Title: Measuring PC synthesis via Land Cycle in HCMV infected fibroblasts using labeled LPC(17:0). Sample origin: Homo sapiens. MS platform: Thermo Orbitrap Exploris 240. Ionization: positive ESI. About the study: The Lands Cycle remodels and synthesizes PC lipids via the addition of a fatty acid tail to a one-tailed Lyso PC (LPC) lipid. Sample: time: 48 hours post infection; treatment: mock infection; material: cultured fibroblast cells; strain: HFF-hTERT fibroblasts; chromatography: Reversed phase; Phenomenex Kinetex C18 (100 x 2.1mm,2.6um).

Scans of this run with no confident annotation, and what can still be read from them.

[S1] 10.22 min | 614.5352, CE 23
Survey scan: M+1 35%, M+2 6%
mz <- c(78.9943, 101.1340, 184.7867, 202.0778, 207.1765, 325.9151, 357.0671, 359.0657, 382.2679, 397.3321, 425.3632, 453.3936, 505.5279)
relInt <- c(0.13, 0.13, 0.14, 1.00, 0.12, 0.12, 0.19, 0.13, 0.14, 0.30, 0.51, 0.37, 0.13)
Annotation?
The ion is C36H72NO6+. This scan alone may not settle the call.

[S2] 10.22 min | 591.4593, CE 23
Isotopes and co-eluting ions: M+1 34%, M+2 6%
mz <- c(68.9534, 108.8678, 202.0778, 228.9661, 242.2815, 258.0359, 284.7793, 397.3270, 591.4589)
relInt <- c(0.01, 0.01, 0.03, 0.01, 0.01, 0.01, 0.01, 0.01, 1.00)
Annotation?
The ion is C34H64NaO6+. This ion alone may not settle the call.

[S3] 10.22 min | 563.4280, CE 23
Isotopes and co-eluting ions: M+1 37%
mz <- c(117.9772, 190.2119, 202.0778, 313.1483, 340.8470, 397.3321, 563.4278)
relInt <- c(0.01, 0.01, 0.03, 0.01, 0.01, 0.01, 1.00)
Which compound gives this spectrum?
The ion is C32H60NaO6+. This ion alone may not settle the call.

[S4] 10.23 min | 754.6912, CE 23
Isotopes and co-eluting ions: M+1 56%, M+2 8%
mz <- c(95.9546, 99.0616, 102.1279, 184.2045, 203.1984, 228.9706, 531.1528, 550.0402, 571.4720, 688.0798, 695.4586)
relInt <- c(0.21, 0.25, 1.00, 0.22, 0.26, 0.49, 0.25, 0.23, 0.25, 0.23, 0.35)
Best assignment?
Ion formula probably C46H92NO6+. Much of the strong signal is not assigned to this ion.

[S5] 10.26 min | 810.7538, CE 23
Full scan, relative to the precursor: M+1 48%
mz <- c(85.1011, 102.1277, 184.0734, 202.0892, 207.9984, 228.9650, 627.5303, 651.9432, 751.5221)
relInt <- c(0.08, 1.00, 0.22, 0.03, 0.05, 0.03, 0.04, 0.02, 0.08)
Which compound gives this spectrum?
Ion formula probably C50H100NO6+.
Peak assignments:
- m/z 85.1011 C6H13+
- m/z 184.0734 C9H12O4+•

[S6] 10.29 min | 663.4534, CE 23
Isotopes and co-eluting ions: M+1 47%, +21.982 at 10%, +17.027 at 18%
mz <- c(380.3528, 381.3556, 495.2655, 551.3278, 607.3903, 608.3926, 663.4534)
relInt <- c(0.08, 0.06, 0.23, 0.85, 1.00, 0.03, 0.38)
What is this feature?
[M+H]+ of C42H63O4P, probably Tris(2,4-di-tert-butylphenyl)phosphate, CC(C)(C)c1ccc(OP(=O)(Oc2ccc(C(C)(C)C)cc2C(C)(C)C)Oc2ccc(C(C)(C)C)cc2C(C)(C)C)c(C(C)(C)C)c1. Likely class: Organic phosphoric acids and derivatives.
Chance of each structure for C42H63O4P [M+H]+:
- 0.78 Tris(2,4-di-tert-butylphenyl)phosphate, CC(C)(C)c1ccc(OP(=O)(Oc2ccc(C(C)(C)C)cc2C(C)(C)C)Oc2ccc(C(C)(C)C)cc2C(C)(C)C)c(C(C)(C)C)c1
- 0.22 something else
Peak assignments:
- m/z 495.2655 C30H40O4P+
- m/z 551.3278 C34H48O4P+
- m/z 607.3903 C38H56O4P+
- m/z 663.4534 C42H64O4P+ precursor

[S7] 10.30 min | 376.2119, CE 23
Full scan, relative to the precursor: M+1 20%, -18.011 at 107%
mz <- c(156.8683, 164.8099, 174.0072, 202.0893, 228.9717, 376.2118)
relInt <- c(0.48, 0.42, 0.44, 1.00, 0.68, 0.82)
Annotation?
Ion formula probably C21H30NO5+. This scan alone may not settle the call. Much of the strong signal is not assigned to this ion.

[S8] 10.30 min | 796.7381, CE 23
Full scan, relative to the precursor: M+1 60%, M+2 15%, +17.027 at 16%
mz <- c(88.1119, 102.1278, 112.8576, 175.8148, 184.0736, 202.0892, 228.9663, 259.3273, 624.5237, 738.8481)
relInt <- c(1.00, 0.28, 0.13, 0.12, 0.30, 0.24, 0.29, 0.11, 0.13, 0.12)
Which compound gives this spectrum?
The ion is C49H98NO6+. This scan alone may not settle the call.
Peak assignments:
- m/z 184.0736 C9H12O4+•

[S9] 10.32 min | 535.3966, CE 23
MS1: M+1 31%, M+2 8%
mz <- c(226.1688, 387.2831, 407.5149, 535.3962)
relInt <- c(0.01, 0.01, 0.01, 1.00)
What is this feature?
Ion formula probably C30H56NaO6+. This ion alone may not settle the call.

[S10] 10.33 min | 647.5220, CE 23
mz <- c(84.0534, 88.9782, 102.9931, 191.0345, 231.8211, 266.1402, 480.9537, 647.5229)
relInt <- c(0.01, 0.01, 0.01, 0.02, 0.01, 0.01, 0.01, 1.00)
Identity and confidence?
The ion is C38H72NaO6+. This ion alone may not settle the call. The spectrum may be mixed.

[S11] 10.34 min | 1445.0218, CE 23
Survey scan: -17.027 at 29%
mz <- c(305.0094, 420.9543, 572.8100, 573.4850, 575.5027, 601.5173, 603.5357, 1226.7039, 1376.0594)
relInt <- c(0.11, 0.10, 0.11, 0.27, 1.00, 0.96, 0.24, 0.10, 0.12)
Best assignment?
The ion is C79H148NO17P2+. Much of the strong signal is not assigned to this ion.

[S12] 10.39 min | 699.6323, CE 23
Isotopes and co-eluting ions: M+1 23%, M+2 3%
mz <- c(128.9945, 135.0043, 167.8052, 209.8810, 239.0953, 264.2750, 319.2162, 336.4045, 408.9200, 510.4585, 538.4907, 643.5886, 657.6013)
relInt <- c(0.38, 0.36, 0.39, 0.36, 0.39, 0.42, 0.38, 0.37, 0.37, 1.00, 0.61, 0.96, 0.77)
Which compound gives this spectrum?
The ion is C42H84NO6+. The selected precursor is its M+1 isotope peak.

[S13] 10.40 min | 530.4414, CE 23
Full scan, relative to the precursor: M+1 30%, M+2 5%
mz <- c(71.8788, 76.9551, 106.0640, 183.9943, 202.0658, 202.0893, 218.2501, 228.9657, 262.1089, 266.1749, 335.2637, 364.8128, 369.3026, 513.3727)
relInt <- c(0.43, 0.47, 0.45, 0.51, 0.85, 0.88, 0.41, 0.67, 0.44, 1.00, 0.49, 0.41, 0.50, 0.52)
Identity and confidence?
Ion formula probably C30H60NO6+. This scan alone may not settle the call. Much of the strong signal is not assigned to this ion.

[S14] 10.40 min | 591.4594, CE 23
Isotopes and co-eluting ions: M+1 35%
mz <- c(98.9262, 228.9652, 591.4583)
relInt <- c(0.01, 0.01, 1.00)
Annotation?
The ion is C34H64NaO6+. This ion alone may not settle the call.

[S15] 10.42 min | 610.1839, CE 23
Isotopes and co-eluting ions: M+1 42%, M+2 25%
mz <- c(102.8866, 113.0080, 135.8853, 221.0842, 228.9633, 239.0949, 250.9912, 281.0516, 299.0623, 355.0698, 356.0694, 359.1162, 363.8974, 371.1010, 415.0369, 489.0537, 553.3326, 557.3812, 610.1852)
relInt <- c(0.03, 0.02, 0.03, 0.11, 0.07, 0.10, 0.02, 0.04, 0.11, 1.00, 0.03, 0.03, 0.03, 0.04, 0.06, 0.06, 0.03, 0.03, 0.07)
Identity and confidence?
Reads as siloxane background ion.

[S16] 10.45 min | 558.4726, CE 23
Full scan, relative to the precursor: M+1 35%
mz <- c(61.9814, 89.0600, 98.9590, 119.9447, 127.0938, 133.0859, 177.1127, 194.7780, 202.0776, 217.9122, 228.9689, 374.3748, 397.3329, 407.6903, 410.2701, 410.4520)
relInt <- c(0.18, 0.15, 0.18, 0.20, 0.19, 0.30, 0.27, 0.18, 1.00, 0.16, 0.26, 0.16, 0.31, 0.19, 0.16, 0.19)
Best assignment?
The ion is C32H64NO6+. This scan alone may not settle the call.
